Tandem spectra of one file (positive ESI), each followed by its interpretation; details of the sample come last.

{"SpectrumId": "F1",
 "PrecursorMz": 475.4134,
 "peaks": [[473.3761, 4], [385.8147, 4], [305.1372, 5], [205.1220, 10, "C13H17O2+"], [163.1116, 20, "C11H15O+"], [149.0608, 29], [122.0707, 5], [121.0653, 6, "C8H9O+"], [117.9614, 9], [107.0494, 100, "C7H7O+"]]}
Tentatively octadecyl 3-(3-tert-butyl-4-hydroxyphenyl)propanoate, CCCCCCCCCCCCCCCCCCOC(=O)CCc1ccc(O)c(C(C)(C)C)c1 or a related isomer (C31H54O3, [M+H]+). Class: Fatty Acyls. Elutes at 603 s.
Candidates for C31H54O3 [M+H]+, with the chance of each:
  0.69 octadecyl 3-(3-tert-butyl-4-hydroxyphenyl)propanoate, CCCCCCCCCCCCCCCCCCOC(=O)CCc1ccc(O)c(C(C)(C)C)c1
  0.04 tetradecyl 3-(3,5-ditert-butyl-4-hydroxyphenyl)propanoate, CCCCCCCCCCCCCCOC(=O)CCc1cc(C(C)(C)C)c(O)c(C(C)(C)C)c1
  0.27 something else

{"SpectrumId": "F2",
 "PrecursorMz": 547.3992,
 "peaks": [[545.4048, 2], [494.0007, 3], [324.1528, 4], [323.1485, 13, "C17H23O6+"], [307.1427, 5], [306.1436, 13], [305.1382, 78, "C17H21O5+"], [211.0230, 8, "C9H7O6+"], [194.0158, 10], [193.0129, 100, "C9H5O5+"], [113.1285, 2]]}
Likely formula C33H54O6 ([M+H]+, ion C33H55O6+). Elutes at 562 s.
Candidates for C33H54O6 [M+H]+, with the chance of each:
  0.27 Tris(2-ethylhexyl)trimellitate, CCCCC(CC)COC(=O)c1ccc(C(=O)OCC(CC)CCCC)c(C(=O)OCC(CC)CCCC)c1
  0.19 trioctyl benzene-1,2,4-tricarboxylate, CCCCCCCCOC(=O)c1ccc(C(=O)OCCCCCCCC)c(C(=O)OCCCCCCCC)c1
  0.05 tris(6-methylheptyl) benzene-1,2,4-tricarboxylate, CC(C)CCCCCOC(=O)c1ccc(C(=O)OCCCCCC(C)C)c(C(=O)OCCCCCC(C)C)c1
  0.04 trioctan-2-yl benzene-1,2,4-tricarboxylate, CCCCCCC(C)OC(=O)c1ccc(C(=O)OC(C)CCCCCC)c(C(=O)OC(C)CCCCCC)c1
  0.45 something else

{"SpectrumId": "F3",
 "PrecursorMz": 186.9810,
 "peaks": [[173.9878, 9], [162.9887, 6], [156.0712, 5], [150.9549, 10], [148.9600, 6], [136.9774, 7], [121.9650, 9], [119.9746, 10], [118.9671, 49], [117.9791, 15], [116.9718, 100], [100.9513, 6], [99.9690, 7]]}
Reads as inorganic or metal-containing ion. Elutes at 677 s.

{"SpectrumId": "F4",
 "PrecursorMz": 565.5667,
 "peaks": [[565.5704, 3, "C36H73N2O2+ precursor"], [563.3713, 2], [328.3456, 3], [327.3376, 18, "C20H43N2O+"], [311.3143, 20], [310.3104, 93, "C20H40NO+"], [309.3253, 15, "C20H41N2+"], [300.3103, 2], [299.3051, 24, "C18H39N2O+"], [284.2870, 2], [283.2820, 21], [282.2790, 100, "C18H36NO+"], [281.2926, 16]]}
[M+H]+ of C36H72N2O2; probably N-[2-(hexadecanoylamino)ethyl]octadecanamide, CCCCCCCCCCCCCCCCCC(=O)NCCNC(=O)CCCCCCCCCCCCCCC or a near isomer. Elutes at 638 s.
Candidates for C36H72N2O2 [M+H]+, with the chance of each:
  0.73 N-[2-(hexadecanoylamino)ethyl]octadecanamide, CCCCCCCCCCCCCCCCCC(=O)NCCNC(=O)CCCCCCCCCCCCCCC
  0.27 something else

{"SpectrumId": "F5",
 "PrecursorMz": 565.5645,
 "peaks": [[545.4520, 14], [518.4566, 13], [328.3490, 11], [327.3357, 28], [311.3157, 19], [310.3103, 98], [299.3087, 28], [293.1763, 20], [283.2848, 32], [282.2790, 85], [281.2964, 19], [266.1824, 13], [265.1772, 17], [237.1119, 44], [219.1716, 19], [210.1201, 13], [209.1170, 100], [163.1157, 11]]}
Composition C36H73N2O2+; not identified further. A better scan would help confirm this. Much of the strong signal is not assigned to this ion. Elutes at 568 s.

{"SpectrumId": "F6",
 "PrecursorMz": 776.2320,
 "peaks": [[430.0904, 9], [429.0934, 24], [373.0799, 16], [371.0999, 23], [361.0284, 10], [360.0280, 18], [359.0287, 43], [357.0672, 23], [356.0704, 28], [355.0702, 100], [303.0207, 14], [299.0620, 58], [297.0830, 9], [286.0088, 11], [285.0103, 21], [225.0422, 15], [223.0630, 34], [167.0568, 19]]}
Reads as siloxane background ion. Elutes at 533 s.

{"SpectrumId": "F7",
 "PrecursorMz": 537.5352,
 "peaks": [[355.1138, 6], [299.3010, 24], [283.2772, 14], [282.2793, 100, "C18H36NO+"], [281.2984, 9], [280.2709, 6], [256.2642, 10, "C16H34NO+"], [254.2615, 6], [97.0618, 6], [95.0919, 9]]}
Tentatively N-[2-(hexadecanoylamino)ethyl]hexadecanamide, CCCCCCCCCCCCCCCC(=O)NCCNC(=O)CCCCCCCCCCCCCCC or a related isomer (C34H68N2O2, [M+H]+). A better scan would help confirm this. Elutes at 627 s.
Candidates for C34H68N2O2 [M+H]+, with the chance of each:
  0.62 N-[2-(hexadecanoylamino)ethyl]hexadecanamide, CCCCCCCCCCCCCCCC(=O)NCCNC(=O)CCCCCCCCCCCCCCC
  0.38 something else

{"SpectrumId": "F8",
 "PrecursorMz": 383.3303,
 "peaks": [[383.3321, 94, "C27H43O+ precursor"], [340.3608, 13], [325.2883, 7, "C24H37+"], [309.1394, 6], [253.1900, 8], [247.2395, 20], [201.1322, 7], [191.1805, 6], [181.1008, 6, "C14H13+"], [175.1134, 19], [161.0978, 30], [159.0811, 6, "C11H11O+"], [149.0967, 6, "C10H13O+"], [147.0801, 27, "C10H11O+"], [135.1131, 11], [135.0786, 10], [121.0651, 100, "C8H9O+"], [109.0982, 9]]}
Likely formula C27H42O ([M+H]+, ion C27H43O+). A better scan would help confirm this. Elutes at 543 s.
Candidates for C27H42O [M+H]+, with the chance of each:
  0.33 CC(C)CCCC(C)C1CCC2C3=CC=C4CC(=O)CCC4(C)C3CCC21C
  0.06 Cholest-4,6-Dien-3-One, CC(C)CCCC(C)C1CCC2C3C=CC4=CC(=O)CCC4(C)C3CCC12C
  0.04 CC(C)CCCC(C)C1CCC2C3=CC=C4CC(O)=CCC4(C)C3CCC21C
  0.04 CC(C)CCCC(C)C1CCC2C3=CC=C4C=C(O)CCC4(C)C3CCC21C
  0.53 something else

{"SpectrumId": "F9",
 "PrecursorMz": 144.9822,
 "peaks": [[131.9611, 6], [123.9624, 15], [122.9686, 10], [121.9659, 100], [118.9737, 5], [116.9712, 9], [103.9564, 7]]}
Reads as inorganic or metal-containing ion. Elutes at 698 s.

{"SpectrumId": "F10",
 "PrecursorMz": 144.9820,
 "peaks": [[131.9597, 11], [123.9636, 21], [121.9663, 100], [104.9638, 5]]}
Reads as inorganic or metal-containing ion. Elutes at 540 s.

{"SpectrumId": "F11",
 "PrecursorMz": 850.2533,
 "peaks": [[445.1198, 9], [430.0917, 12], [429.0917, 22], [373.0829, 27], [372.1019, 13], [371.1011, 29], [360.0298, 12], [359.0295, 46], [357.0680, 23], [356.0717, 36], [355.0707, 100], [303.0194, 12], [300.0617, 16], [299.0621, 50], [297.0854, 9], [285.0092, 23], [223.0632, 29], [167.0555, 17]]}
Reads as siloxane background ion. Elutes at 556 s.

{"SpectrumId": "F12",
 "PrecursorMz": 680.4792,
 "peaks": [[664.4567, 14], [663.4565, 24], [609.3954, 7], [608.3969, 24], [607.3910, 69, "C38H56O4P+"], [553.3323, 7], [552.3322, 39], [551.3291, 97, "C34H48O4P+"], [497.2619, 4], [496.2680, 32], [495.2670, 100, "C30H40O4P+"], [440.2052, 13], [439.2021, 32, "C26H32O4P+"], [383.1419, 6]]}
Likely Tris(2,4-di-tert-butylphenyl)phosphate, CC(C)(C)c1ccc(OP(=O)(Oc2ccc(C(C)(C)C)cc2C(C)(C)C)Oc2ccc(C(C)(C)C)cc2C(C)(C)C)c(C(C)(C)C)c1 (C42H63O4P, [M+NH4]+). Class: Organic phosphoric acids and derivatives. Elutes at 589 s.
Candidates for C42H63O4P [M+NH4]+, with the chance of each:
  0.80 Tris(2,4-di-tert-butylphenyl)phosphate, CC(C)(C)c1ccc(OP(=O)(Oc2ccc(C(C)(C)C)cc2C(C)(C)C)Oc2ccc(C(C)(C)C)cc2C(C)(C)C)c(C(C)(C)C)c1
  0.20 something else

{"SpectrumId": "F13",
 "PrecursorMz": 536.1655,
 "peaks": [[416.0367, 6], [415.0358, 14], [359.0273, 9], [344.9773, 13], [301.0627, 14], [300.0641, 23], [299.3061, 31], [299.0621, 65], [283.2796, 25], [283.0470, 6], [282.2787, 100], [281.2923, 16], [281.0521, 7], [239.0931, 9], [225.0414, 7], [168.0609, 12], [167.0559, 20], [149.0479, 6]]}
Reads as siloxane background ion. Elutes at 556 s.

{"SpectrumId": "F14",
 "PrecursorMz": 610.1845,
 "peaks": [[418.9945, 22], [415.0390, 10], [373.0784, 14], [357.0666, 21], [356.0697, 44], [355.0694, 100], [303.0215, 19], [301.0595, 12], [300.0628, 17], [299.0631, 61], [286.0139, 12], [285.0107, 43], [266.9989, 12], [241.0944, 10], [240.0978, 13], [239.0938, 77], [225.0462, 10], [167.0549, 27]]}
Reads as siloxane background ion. Elutes at 582 s.

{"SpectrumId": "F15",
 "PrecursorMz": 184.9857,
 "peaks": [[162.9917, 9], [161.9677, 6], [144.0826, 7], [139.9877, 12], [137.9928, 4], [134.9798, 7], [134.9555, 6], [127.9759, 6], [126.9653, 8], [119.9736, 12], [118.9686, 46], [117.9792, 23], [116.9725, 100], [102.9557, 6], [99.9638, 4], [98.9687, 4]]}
Reads as inorganic or metal-containing ion. Elutes at 651 s.

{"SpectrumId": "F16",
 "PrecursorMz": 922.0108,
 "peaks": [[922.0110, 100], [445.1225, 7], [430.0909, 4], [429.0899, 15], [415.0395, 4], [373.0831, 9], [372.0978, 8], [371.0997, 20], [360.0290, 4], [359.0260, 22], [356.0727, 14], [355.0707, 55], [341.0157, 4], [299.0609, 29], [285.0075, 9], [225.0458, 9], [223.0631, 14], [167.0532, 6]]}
Reads as siloxane background ion. Elutes at 580 s.

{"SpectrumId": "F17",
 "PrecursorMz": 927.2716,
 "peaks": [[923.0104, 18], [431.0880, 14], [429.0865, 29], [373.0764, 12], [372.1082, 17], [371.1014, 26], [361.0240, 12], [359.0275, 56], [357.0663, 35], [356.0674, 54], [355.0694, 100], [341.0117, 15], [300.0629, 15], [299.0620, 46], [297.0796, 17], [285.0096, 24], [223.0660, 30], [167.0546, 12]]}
Reads as siloxane background ion. Elutes at 580 s.

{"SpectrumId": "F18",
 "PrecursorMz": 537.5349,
 "peaks": [[300.3087, 3], [299.3051, 14, "C18H39N2O+"], [283.2821, 18], [282.2790, 100, "C18H36NO+"], [281.2953, 13, "C18H37N2+"]]}
Tentatively N-[2-(hexadecanoylamino)ethyl]hexadecanamide, CCCCCCCCCCCCCCCC(=O)NCCNC(=O)CCCCCCCCCCCCCCC or a related isomer (C34H68N2O2, [M+H]+). Elutes at 589 s.
Candidates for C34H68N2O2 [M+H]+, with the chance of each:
  0.55 N-[2-(hexadecanoylamino)ethyl]hexadecanamide, CCCCCCCCCCCCCCCC(=O)NCCNC(=O)CCCCCCCCCCCCCCC
  0.45 something else

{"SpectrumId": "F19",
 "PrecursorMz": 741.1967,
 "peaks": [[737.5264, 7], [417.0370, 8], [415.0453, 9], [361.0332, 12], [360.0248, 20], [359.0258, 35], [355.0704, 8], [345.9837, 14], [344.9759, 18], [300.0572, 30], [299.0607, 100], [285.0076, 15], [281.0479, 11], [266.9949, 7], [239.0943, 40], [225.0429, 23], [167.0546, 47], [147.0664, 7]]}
Low-mass fragments fit 147.0664 C7H7N4+. No formula scored well. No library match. Elutes at 534 s.

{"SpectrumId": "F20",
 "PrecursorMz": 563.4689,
 "peaks": [[545.4578, 14, "C35H61O4+"], [517.4666, 15], [327.3353, 11], [310.3127, 55], [309.3253, 9], [293.1744, 11, "C17H25O4+"], [282.2774, 38], [265.1757, 20], [247.1682, 8, "C16H23O2+"], [237.1120, 69, "C13H17O4+"], [219.1768, 10], [210.1234, 12], [209.1171, 100, "C12H17O3+"], [201.0921, 9], [191.1060, 16, "C12H15O2+"], [181.1201, 10], [159.0810, 9, "C11H11O+"], [149.0964, 14, "C10H13O+"]]}
Ion formula probably C35H63O5+. Elutes at 569 s.

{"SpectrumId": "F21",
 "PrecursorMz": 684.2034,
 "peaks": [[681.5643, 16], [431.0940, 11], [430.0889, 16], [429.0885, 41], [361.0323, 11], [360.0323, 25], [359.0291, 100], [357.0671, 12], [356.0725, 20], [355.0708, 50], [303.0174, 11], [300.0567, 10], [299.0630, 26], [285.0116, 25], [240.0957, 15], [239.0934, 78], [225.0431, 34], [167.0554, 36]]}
Reads as siloxane background ion. Elutes at 612 s.

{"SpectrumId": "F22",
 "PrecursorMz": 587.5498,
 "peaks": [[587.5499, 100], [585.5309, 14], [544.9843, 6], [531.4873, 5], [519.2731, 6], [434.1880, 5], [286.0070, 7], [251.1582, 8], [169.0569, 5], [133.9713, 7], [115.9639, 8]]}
Composition C36H72N2NaO2+; not identified further. Another ion of the same compound would help confirm this. Elutes at 629 s.

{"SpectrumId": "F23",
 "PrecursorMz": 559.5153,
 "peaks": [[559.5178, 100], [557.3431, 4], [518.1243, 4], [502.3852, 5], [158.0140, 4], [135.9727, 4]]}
Composition C34H68N2NaO2+; not identified further. Another ion of the same compound would help confirm this. Elutes at 621 s.

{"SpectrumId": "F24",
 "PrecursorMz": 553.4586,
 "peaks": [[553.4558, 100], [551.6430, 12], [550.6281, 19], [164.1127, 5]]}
Composition C35H62NaO3+; not identified further. Another ion of the same compound would help confirm this. Elutes at 604 s.

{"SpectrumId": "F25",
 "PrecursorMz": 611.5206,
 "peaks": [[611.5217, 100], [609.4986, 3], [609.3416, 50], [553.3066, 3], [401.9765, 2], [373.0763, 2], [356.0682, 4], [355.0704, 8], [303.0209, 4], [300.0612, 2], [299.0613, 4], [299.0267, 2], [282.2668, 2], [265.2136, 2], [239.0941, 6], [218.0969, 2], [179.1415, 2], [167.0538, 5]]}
Reads as siloxane background ion. A better scan would help confirm this. Elutes at 580 s.

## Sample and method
Study organism: Chordata
MS platform: maXis
Health: no disease reported
Method: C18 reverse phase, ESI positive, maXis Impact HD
Animal group: reptile
Material: feces (bile acid extract)
Extract: methanol (100%)
Dataset: TEST Bile Acids
